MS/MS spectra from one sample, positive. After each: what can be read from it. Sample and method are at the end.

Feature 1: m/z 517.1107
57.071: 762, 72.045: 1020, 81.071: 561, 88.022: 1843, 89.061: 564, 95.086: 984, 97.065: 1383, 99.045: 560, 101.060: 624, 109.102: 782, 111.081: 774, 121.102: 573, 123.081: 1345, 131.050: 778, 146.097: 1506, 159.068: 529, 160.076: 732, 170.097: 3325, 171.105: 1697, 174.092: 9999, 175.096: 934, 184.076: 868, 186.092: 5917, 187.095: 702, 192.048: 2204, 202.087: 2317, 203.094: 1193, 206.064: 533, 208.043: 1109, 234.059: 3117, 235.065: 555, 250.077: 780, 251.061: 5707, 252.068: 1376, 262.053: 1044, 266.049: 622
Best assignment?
Fragments with one fitting formula: 146.097 C10H12N+, 123.081 C8H11O+, 121.102 C9H13+, 111.081 C7H11O+, 109.102 C8H13+, 101.060 C5H9O2+, 99.045 C5H7O2+, 97.065 C6H9O+, 95.086 C7H11+, 89.061 C4H9O2+, 81.071 C6H9+, 72.045 C3H6NO+, 57.071 C4H9+. tR 20.1 min.

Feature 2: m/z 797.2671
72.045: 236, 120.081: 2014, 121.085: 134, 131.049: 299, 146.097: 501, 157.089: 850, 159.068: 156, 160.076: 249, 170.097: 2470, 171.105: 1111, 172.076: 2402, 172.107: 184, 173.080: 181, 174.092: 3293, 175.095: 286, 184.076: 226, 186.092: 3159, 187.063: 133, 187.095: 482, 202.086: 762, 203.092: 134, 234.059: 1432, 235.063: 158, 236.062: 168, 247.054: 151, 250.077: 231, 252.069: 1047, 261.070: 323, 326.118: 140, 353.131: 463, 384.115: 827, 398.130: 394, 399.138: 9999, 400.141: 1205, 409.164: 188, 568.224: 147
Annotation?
Ion formula probably C42H45N4O8S2+. Another ion of the same compound would help confirm this. Confidence 0.71. tR 20.1 min.
Annotated peaks: 353.131 C23H17N2O2+ | 234.059 C12H12NO2S+ | 186.092 C12H12NO+ | 172.076 C11H10NO+ | 146.097 C10H12N+ | 120.081 C8H10N+

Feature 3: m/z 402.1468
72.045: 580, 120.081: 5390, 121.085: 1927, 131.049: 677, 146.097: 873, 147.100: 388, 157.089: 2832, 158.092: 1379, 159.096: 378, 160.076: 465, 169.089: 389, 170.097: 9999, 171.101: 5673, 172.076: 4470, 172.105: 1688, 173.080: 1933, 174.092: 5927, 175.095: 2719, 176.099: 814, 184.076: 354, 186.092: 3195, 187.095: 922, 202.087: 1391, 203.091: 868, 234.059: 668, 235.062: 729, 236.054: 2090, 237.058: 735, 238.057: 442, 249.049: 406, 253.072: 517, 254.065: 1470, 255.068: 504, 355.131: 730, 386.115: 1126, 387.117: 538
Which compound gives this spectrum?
Fragments with one fitting formula: 146.097 C10H12N+, 120.081 C8H10N+, 72.045 C3H6NO+. tR 20.1 min.

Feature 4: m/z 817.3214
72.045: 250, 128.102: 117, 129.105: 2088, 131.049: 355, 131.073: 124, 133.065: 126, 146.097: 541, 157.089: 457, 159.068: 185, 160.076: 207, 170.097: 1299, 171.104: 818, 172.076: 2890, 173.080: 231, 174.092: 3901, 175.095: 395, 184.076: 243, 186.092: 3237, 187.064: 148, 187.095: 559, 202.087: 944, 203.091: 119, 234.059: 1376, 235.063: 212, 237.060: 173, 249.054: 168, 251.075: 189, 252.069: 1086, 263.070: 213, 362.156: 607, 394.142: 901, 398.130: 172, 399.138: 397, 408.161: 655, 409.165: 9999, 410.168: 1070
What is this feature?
The ion at 409.165 would be the monomer if this is a proton-bound dimer. Fragments with one fitting formula: 146.097 C10H12N+. tR 20.1 min.

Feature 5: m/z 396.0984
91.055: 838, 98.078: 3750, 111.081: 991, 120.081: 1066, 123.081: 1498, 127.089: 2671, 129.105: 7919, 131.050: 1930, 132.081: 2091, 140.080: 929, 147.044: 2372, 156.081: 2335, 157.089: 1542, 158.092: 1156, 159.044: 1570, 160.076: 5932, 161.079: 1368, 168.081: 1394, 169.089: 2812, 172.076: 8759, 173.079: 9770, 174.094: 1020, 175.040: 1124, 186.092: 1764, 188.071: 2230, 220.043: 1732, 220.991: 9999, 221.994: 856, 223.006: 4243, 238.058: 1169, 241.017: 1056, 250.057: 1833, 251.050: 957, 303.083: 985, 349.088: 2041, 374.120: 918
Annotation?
Fragments with one fitting formula: 156.081 C11H10N+, 132.081 C9H10N+, 123.081 C8H11O+, 120.081 C8H10N+, 111.081 C7H11O+, 91.055 C7H7+. tR 20.1 min.

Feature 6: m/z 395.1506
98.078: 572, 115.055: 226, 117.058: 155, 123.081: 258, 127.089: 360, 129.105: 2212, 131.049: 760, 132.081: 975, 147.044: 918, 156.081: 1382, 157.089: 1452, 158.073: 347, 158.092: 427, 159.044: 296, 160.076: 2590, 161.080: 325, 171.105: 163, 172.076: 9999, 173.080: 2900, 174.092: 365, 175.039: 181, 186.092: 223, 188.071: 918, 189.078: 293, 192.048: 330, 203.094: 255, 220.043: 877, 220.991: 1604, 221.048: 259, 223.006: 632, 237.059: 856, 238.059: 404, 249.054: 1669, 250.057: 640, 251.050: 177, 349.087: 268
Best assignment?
Fragments with one fitting formula: 156.081 C11H10N+, 132.081 C9H10N+. tR 20.1 min.

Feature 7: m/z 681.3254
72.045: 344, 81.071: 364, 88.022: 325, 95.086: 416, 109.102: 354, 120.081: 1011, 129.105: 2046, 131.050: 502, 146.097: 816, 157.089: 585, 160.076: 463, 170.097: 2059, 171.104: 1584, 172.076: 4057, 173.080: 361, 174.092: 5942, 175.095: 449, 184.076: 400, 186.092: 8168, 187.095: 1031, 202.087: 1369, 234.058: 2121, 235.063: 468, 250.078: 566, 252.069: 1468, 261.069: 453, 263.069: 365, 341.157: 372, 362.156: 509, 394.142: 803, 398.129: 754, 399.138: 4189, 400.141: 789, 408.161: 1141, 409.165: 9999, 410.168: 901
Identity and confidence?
Fragments with one fitting formula: 146.097 C10H12N+, 120.081 C8H10N+. tR 20.1 min.

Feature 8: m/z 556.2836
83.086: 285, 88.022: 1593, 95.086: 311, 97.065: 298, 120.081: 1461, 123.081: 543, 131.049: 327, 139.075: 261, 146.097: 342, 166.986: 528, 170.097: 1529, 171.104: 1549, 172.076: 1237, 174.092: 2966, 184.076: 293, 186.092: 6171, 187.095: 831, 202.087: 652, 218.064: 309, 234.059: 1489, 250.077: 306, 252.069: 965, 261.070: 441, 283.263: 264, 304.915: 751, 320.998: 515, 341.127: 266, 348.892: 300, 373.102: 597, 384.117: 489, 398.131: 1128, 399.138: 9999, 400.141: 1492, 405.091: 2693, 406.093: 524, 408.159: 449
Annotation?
Fragments with one fitting formula: 123.081 C8H11O+, 120.081 C8H10N+. tR 20.1 min.

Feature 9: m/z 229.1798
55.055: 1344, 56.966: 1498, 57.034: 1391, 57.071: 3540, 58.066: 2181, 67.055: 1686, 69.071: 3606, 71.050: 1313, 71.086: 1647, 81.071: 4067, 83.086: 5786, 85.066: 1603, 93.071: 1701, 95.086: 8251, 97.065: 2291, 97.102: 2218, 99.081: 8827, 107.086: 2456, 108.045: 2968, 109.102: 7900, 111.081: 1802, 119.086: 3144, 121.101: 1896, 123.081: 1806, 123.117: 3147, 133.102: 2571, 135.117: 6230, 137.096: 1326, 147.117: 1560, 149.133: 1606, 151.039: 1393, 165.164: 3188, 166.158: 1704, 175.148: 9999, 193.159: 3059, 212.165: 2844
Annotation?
C13H25O3+; most likely C13H24O3 as [M+H]+. No structure assigned. Confidence 0.85. tR 20.1 min.
Structure candidates for C13H24O3 [M+H]+, most likely first: 12-keto tridecanoic acid, CC(=O)CCCCCCCCCCC(=O)O: 15% | other: 85%
Annotated peaks: 193.159 C13H21O+ (2 H2O lost) | 175.148 C13H19+ (3 H2O lost) | 165.164 C12H21+ (CH2O2 + H2O lost) | 149.133 C11H17+ (C2H8O3 lost) | 147.117 C11H15+ (C2H10O3 lost) | 135.117 C10H15+ (C3H10O3 lost) | 133.102 C10H13+ (C3H12O3 lost) | 123.117 C9H15+ (C4H10O3 lost) | 123.081 C8H11O+ (C5H14O2 lost) | 121.101 C9H13+ (C4H12O3 lost) | 119.086 C9H11+ (C4H14O3 lost) | 111.081 C7H11O+ (C6H14O2 lost) | 109.102 C8H13+ (C5H12O3 lost) | 107.086 C8H11+ (C5H14O3 lost) | 99.081 C6H11O+ (C7H14O2 lost) | 97.102 C7H13+ (C6H12O3 lost) | 97.065 C6H9O+ (C7H16O2 lost) | 95.086 C7H11+ (C6H14O3 lost) | 93.071 C7H9+ (C6H16O3 lost) | 85.066 C5H9O+ (C8H16O2 lost) | 83.086 C6H11+ (C7H14O3 lost) | 81.071 C6H9+ (C7H16O3 lost) | 71.086 C5H11+ (C8H14O3 lost) | 71.050 C4H7O+ (C9H18O2 lost) | 69.071 C5H9+ (C8H16O3 lost) | 67.055 C5H7+ (C8H18O3 lost) | 57.071 C4H9+ (C9H16O3 lost) | 57.034 C3H5O+ (C10H20O2 lost) | 55.055 C4H7+ (C9H18O3 lost)

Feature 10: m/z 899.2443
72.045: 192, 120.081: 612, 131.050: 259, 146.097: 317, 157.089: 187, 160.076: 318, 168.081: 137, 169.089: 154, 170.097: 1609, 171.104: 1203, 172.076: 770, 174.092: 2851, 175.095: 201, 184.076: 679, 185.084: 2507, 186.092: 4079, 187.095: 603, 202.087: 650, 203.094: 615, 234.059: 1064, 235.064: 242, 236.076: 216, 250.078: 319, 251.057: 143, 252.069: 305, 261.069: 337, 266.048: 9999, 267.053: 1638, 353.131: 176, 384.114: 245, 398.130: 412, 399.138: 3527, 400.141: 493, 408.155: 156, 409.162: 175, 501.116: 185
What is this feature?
Fragments with one fitting formula: 120.081 C8H10N+. tR 20.2 min.

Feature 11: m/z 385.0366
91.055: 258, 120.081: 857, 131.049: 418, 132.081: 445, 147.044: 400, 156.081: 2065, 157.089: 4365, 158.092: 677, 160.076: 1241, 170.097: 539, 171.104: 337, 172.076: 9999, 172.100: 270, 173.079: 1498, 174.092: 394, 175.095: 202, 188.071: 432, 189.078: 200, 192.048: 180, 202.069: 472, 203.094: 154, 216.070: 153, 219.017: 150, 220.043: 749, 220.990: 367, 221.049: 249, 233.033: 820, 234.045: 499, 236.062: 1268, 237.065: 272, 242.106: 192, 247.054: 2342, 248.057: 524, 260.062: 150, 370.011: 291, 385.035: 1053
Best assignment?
Fragments with one fitting formula: 156.081 C11H10N+, 120.081 C8H10N+. tR 20.2 min.

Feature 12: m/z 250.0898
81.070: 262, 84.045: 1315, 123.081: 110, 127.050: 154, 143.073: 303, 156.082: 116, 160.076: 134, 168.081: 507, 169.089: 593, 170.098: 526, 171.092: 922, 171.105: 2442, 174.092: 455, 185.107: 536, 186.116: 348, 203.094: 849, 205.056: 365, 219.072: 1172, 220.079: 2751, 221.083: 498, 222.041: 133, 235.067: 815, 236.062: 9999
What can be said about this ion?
Neutral losses: CH2O to 220.079. Fragments with one fitting formula: 84.045 C4H6NO+. tR 20.2 min.

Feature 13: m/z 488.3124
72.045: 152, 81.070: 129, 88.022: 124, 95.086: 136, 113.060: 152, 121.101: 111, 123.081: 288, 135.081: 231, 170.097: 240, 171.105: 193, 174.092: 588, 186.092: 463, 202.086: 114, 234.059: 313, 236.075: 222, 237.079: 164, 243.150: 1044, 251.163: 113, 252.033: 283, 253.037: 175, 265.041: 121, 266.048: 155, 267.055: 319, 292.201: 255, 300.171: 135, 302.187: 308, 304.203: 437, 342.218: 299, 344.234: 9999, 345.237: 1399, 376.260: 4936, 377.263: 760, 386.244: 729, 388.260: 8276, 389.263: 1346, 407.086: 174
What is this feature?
Ion formula probably C27H42N3O5+. Confidence 0.70. tR 20.2 min.
Annotated peaks: 388.260 C22H34N3O3+ (C5H8O2 lost) | 386.244 C22H32N3O3+ (C5H10O2 lost) | 376.260 C21H34N3O3+ (C6H8O2 lost) | 344.234 C20H30N3O2+ (C7H12O3 lost) | 304.203 C17H26N3O2+ (C10H16O3 lost) | 243.150 C15H19N2O+ | 186.092 C12H12NO+

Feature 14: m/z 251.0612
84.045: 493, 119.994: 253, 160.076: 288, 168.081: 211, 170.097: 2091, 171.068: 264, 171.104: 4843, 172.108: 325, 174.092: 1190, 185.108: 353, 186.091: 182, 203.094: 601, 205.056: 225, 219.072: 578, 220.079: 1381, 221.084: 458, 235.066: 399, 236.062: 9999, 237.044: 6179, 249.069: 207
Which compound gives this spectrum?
Ion formula probably C18H7N2+. Possibly formed in the source. tR 20.2 min.

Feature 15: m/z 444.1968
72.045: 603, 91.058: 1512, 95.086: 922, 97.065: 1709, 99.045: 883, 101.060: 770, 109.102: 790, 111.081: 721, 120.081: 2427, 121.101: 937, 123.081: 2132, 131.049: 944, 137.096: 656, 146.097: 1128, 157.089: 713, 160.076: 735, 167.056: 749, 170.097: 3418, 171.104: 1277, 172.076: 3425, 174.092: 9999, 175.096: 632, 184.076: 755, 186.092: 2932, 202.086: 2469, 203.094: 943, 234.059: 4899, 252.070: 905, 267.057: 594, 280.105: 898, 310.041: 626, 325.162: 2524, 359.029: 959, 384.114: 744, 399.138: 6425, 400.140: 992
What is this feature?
Tentative formulas, best first: C23H30N3O4S+ (score 0.09, explains 85%). Fragments with one fitting formula: 146.097 C10H12N+, 123.081 C8H11O+, 121.101 C9H13+, 120.081 C8H10N+, 111.081 C7H11O+, 109.102 C8H13+, 101.060 C5H9O2+, 99.045 C5H7O2+, 97.065 C6H9O+, 95.086 C7H11+, 72.045 C3H6NO+. tR 20.2 min.

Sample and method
Source given for the study: environmental samples
Run details: material: fracking fluid; method: amino acid targeted analysis
Data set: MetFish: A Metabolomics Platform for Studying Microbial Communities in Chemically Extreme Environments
